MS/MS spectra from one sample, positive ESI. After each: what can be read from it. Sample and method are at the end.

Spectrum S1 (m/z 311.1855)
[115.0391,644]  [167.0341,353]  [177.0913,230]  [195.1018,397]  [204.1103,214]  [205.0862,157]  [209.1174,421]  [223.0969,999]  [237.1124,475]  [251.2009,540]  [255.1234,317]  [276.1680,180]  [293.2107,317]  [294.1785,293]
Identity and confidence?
Best ion formula, uncertain: C17H27O5+. Confidence 0.83. RT 9.8 min.
Fragment ions: m/z 255.1234 C13H19O5+ loss of C4H8; m/z 237.1124 C13H17O4+ loss of C4H10O; m/z 223.0969 C12H15O4+ loss of C5H12O; m/z 209.1174 C12H17O3+; m/z 195.1018 C11H15O3+; m/z 177.0913 C11H13O2+; m/z 167.0341 C8H7O4+; m/z 115.0391 C5H7O3+

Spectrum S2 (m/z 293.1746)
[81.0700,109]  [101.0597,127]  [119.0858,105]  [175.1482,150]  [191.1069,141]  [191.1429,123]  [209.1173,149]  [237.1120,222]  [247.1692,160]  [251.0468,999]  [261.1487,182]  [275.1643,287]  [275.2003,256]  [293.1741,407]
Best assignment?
The ion is C17H25O4+. Confidence 0.97. RT 9.8 min.
Fragment ions: m/z 293.1741 precursor; m/z 275.1643 C17H23O3+ loss of H2O; m/z 261.1487 C16H21O3+ loss of CH4O; m/z 247.1692 C16H23O2+ loss of CH2O2; m/z 237.1120 C13H17O4+ loss of C4H8; m/z 209.1173 C12H17O3+ loss of C5H8O; m/z 191.1429 C13H19O+; m/z 191.1069 C12H15O2+; m/z 175.1482 C13H19+; m/z 119.0858 C9H11+; m/z 101.0597 C5H9O2+; m/z 81.0700 C6H9+

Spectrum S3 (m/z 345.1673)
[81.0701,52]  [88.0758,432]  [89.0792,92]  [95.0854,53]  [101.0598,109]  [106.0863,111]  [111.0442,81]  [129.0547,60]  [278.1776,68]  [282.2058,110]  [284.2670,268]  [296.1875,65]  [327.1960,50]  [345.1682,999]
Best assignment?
Best ion formula, uncertain: C18H26NaO5+. This ion alone may not settle the call. RT 9.9 min.

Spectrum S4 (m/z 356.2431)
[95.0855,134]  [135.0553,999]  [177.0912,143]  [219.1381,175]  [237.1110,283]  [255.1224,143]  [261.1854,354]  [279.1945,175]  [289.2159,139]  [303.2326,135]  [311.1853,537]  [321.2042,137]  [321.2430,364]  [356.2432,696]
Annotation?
The ion is C19H34NO5+. This scan alone may not settle the call. RT 9.9 min.

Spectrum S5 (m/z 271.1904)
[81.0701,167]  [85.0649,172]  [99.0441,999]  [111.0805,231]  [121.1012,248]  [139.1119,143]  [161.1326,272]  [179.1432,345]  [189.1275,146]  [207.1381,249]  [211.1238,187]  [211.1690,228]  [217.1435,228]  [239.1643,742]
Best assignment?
Ion C15H27O4+, likely [M+H]+ of C15H26O4; structure open. Confidence 0.88. RT 10.0 min.
Fragment ions: m/z 239.1643 C14H23O3+ loss of CH4O; m/z 217.1435 C11H21O4+ loss of C4H6; m/z 211.1690 C13H23O2+ loss of C2H4O2; m/z 207.1381 C13H19O2+ loss of C2H8O2; m/z 189.1275 C13H17O+ loss of C2H10O3; m/z 179.1432 C12H19O+ loss of C3H8O3; m/z 161.1326 C12H17+; m/z 139.1119 C9H15O+; m/z 121.1012 C9H13+; m/z 111.0805 C7H11O+; m/z 99.0441 C5H7O2+; m/z 85.0649 C5H9O+; m/z 81.0701 C6H9+

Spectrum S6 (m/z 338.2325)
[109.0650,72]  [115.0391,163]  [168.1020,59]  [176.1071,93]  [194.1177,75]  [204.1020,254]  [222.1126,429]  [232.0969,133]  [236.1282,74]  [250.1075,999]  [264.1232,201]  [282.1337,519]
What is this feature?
Best ion formula, uncertain: C19H32NO4+. This scan alone may not settle the call. Some main peaks are unassigned, so the spectrum may be mixed. RT 10.0 min.

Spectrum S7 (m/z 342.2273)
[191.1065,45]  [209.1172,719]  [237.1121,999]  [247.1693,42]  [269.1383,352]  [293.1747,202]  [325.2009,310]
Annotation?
Ion C18H32NO5+, likely [M+NH4]+ of C18H28O5; structure open. Confidence 0.95. RT 10.0 min.
Fragment ions: m/z 325.2009 C18H29O5+ loss of NH3; m/z 293.1747 C17H25O4+ loss of CH7NO; m/z 269.1383 C14H21O5+ loss of C4H11N; m/z 247.1693 C16H23O2+ loss of C2H9NO3; m/z 209.1172 C12H17O3+

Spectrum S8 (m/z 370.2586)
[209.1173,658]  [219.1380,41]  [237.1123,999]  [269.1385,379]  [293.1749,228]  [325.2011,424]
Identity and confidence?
Best ion formula, uncertain: C20H36NO5+. Confidence 0.60. RT 10.0 min.
Fragment ions: m/z 325.2011 C18H29O5+ loss of C2H7N; m/z 293.1749 C17H25O4+ loss of C3H11NO; m/z 269.1385 C14H21O5+; m/z 209.1173 C12H17O3+

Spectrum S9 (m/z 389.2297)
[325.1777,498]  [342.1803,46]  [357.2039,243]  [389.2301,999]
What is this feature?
Ion C21H34NaO5+, likely [M+Na]+ of C21H34O5; structure open. This ion alone may not settle the call. Confidence 0.83. RT 10.3 min.
Fragment ions: m/z 389.2301 precursor; m/z 357.2039 C20H30NaO4+ loss of CH4O

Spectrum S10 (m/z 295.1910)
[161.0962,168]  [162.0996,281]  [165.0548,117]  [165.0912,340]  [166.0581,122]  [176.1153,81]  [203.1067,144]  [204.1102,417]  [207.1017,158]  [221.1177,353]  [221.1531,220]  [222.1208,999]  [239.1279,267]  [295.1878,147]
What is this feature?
Ion C17H27O4+, likely [M+H]+ of C17H26O4; structure open. Some main peaks are unassigned, so the spectrum may be mixed. RT 10.3 min.

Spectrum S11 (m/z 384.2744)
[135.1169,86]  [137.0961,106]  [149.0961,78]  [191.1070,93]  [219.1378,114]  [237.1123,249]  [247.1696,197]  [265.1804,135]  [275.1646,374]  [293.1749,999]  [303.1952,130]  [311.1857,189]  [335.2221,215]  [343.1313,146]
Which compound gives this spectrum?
Best ion formula, uncertain: C21H38NO5+. Some main peaks are unassigned, so the spectrum may be mixed. RT 10.5 min.

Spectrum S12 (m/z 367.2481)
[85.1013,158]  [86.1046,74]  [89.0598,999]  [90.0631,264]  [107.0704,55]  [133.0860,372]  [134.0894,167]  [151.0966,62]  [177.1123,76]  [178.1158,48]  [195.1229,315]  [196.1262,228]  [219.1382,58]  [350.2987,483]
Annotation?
Ion C21H35O5+, likely [M+H]+ of C21H34O5; structure open. Confidence 0.82. RT 10.5 min.
Fragment ions: m/z 219.1382 C14H19O2+; m/z 195.1229 C8H19O5+; m/z 151.0966 C6H15O4+; m/z 107.0704 C4H11O3+; m/z 85.1013 C6H13+

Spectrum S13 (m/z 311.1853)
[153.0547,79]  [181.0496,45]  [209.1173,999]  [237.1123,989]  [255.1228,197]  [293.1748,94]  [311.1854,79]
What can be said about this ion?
Best ion formula, uncertain: C17H27O5+. Confidence 0.83. RT 10.6 min.
Fragment ions: m/z 311.1854 precursor; m/z 293.1748 C17H25O4+ loss of H2O; m/z 255.1228 C13H19O5+ loss of C4H8; m/z 237.1123 C13H17O4+ loss of C4H10O; m/z 209.1173 C12H17O3+; m/z 181.0496 C9H9O4+; m/z 153.0547 C8H9O3+

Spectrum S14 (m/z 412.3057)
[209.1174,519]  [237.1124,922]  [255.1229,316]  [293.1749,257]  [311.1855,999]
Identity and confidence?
Ion C23H42NO5+, likely [M+NH4]+ of C23H38O5; structure open. Confidence 0.81. RT 10.6 min.
Fragment ions: m/z 311.1855 C17H27O5+; m/z 255.1229 C13H19O5+; m/z 209.1174 C12H17O3+

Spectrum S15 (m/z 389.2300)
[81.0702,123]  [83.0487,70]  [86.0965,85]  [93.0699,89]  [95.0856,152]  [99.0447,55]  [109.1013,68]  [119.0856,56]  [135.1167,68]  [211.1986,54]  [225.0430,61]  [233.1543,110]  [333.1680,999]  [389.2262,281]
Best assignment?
Ion C21H34NaO5+, likely [M+Na]+ of C21H34O5; structure open. Confidence 0.73. RT 10.7 min.
Fragment ions: m/z 389.2262 precursor; m/z 333.1680 C17H26NaO5+ loss of C4H8; m/z 233.1543 C15H21O2+; m/z 135.1167 C10H15+; m/z 119.0856 C9H11+; m/z 109.1013 C8H13+; m/z 99.0447 C5H7O2+; m/z 95.0856 C7H11+; m/z 93.0699 C7H9+; m/z 83.0487 C5H7O+; m/z 81.0702 C6H9+

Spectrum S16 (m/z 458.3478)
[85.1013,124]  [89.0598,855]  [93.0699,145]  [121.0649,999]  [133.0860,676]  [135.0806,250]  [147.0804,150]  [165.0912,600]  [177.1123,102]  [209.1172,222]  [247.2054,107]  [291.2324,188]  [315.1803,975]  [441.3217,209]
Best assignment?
[M+NH4]+ of C25H44O6; a weak lead is CCCCCCCCCc1ccc(OCCOCCOCCOCCOCCO)cc1 or something close to it. Confidence 0.51. RT 10.7 min.
Fragment ions: m/z 441.3217 C25H45O6+ loss of NH3; m/z 315.1803 C16H27O6+; m/z 247.2054 C17H27O+; m/z 209.1172 C12H17O3+; m/z 165.0912 C10H13O2+; m/z 147.0804 C10H11O+; m/z 135.0806 C9H11O+; m/z 121.0649 C8H9O+; m/z 93.0699 C7H9+; m/z 85.1013 C6H13+
Chance of each structure for C25H44O6 [M+NH4]+: CCCCCCC(C)(C)c1ccc(OCCOCCOCCOCCOCCO)cc1 (0.28); CCCCCCCCCc1ccc(OCCOCCOCCOCCOCCO)cc1 (0.14); something else (0.58)

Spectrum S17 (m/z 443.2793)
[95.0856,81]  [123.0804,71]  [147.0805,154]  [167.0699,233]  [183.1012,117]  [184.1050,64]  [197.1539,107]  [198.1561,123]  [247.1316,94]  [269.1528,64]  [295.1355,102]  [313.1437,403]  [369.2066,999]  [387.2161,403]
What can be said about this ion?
The ion is C27H39O5+. This scan alone may not settle the call. Confidence 0.95. RT 10.7 min.
Fragment ions: m/z 387.2161 C23H31O5+ loss of C4H8; m/z 369.2066 C23H29O4+ loss of C4H10O; m/z 313.1437 C19H21O4+; m/z 197.1539 C12H21O2+; m/z 183.1012 C10H15O3+; m/z 167.0699 C9H11O3+; m/z 147.0805 C10H11O+; m/z 123.0804 C8H11O+; m/z 95.0856 C7H11+

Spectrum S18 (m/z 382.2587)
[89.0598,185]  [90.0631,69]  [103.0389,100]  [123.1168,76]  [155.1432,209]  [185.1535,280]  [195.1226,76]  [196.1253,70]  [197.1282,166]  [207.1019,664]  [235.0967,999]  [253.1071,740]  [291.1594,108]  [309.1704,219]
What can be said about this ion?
Ion C21H36NO5+, likely [M+NH4]+ of C21H32O5; structure open. Confidence 0.83. RT 10.7 min.
Fragment ions: m/z 309.1704 C17H25O5+ loss of C4H11N; m/z 253.1071 C13H17O5+; m/z 207.1019 C12H15O3+; m/z 195.1226 C8H19O5+; m/z 185.1535 C11H21O2+; m/z 155.1432 C10H19O+; m/z 123.1168 C9H15+; m/z 103.0389 C4H7O3+

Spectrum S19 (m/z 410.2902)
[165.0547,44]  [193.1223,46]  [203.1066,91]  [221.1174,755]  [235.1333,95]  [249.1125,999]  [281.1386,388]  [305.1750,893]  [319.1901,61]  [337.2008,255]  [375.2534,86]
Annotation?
Ion C23H40NO5+, likely [M+NH4]+ of C23H36O5; structure open. Some main peaks are unassigned, so the spectrum may be mixed. RT 10.7 min.

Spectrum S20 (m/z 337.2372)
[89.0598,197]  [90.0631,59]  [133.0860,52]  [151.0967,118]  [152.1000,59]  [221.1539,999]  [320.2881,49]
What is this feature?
Ion C20H33O4+, likely [M+H]+ of C20H32O4; structure open. Confidence 0.89. RT 10.8 min.
Fragment ions: m/z 221.1539 C14H21O2+; m/z 151.0967 C6H15O4+

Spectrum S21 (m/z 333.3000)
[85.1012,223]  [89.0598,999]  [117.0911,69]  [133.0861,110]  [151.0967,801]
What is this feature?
[M+H]+ of C19H40O4; a weak lead is 2-[2-(2-tridecoxyethoxy)ethoxy]ethanol, CCCCCCCCCCCCCOCCOCCOCCO or something close to it. Class: Organooxygen compounds. Confidence 0.61. RT 11.0 min.
Fragment ions: m/z 151.0967 C6H15O4+; m/z 117.0911 C6H13O2+; m/z 85.1012 C6H13+
Chance of each structure for C19H40O4 [M+H]+: 2-[2-(2-tridecoxyethoxy)ethoxy]ethanol, CCCCCCCCCCCCCOCCOCCOCCO (0.61); 2-[2-[2-(11-methyldodecoxy)ethoxy]ethoxy]ethanol, CC(C)CCCCCCCCCCOCCOCCOCCO (0.04); something else (0.35)

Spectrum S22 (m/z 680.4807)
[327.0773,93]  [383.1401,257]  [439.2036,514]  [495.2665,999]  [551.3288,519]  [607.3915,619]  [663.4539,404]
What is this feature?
Likely Tris(2,4-di-tert-butylphenyl)phosphate, CC(C)(C)c1ccc(OP(=O)(Oc2ccc(C(C)(C)C)cc2C(C)(C)C)Oc2ccc(C(C)(C)C)cc2C(C)(C)C)c(C(C)(C)C)c1 (C42H63O4P, [M+NH4]+). Confidence 0.84. RT 12.9 min.
Fragment ions: m/z 663.4539 C42H64O4P+ loss of NH3; m/z 607.3915 C38H56O4P+ loss of C4H11N; m/z 551.3288 C34H48O4P+; m/z 495.2665 C30H40O4P+; m/z 439.2036 C26H32O4P+; m/z 383.1401 C22H24O4P+
Chance of each structure for C42H63O4P [M+NH4]+: Tris(2,4-di-tert-butylphenyl)phosphate, CC(C)(C)c1ccc(OP(=O)(Oc2ccc(C(C)(C)C)cc2C(C)(C)C)Oc2ccc(C(C)(C)C)cc2C(C)(C)C)c(C(C)(C)C)c1 (0.84); something else (0.16)

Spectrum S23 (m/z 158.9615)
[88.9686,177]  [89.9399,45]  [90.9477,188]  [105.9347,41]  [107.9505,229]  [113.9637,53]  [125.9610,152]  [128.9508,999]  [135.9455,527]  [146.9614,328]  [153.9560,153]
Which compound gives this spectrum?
Reads as inorganic or metal-containing ion. Confidence 0.80. RT 13.3 min.

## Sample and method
Source given for the study: Ocean Environmental Samples
MS platform: Q Exactive
Study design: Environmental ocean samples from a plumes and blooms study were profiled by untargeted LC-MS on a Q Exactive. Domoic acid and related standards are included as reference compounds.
Run details: method: Q Exactive LC-MS
Title: 220420 PlumesBlooms EnvMetabOrbi
